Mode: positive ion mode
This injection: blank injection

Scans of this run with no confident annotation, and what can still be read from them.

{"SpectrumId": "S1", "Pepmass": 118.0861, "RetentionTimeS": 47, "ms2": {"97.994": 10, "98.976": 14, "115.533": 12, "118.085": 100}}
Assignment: Ion formula probably C5H12NO2+. This scan alone may not settle the call.

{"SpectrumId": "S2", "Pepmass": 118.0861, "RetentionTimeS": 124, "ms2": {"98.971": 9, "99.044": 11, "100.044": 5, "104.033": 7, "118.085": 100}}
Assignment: Ion formula probably C5H12NO2+.

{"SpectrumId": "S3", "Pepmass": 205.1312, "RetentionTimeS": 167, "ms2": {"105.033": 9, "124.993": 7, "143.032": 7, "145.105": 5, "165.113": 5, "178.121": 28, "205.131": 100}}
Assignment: Ion formula C10H18N2NaO+; adduct and structure open. This scan alone may not settle the call. (p = 0.92).
Fragment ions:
- 105.033 C7H5O+
- 178.121 C9H17NNaO+ (loss of HCN)
- 205.131 C10H18N2NaO+ precursor

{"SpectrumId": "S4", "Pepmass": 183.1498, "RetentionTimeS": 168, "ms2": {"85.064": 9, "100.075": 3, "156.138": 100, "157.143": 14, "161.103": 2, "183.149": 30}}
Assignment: Ion C10H19N2O+, likely [M+H]+ of C10H18N2O; structure open. This scan alone may not settle the call. (p = 0.92).
Fragment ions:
- 85.064 C5H9O+ (loss of C5H10N2)
- 156.138 C9H18NO+ (loss of HCN)
- 183.149 C10H19N2O+ precursor

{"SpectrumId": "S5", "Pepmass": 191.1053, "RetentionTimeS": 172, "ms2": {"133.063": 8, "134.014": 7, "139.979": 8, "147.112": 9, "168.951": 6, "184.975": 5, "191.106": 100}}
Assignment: Ion formula probably C12H15O2+. This scan alone may not settle the call.

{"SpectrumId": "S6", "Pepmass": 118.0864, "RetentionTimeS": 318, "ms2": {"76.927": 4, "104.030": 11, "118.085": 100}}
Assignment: Ion formula probably C5H12NO2+. This scan alone may not settle the call.

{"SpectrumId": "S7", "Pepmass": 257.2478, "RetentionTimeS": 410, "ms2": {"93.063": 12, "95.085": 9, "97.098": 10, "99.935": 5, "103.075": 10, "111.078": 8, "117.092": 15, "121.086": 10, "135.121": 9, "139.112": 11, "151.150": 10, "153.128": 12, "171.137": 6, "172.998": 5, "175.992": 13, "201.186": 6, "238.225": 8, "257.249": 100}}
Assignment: Ion C16H33O2+, likely [M+H]+ of C16H32O2; structure open.

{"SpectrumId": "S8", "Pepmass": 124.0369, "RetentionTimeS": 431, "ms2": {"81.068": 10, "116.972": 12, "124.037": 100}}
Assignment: Ion formula probably C4H7NNaO2+. This scan alone may not settle the call.
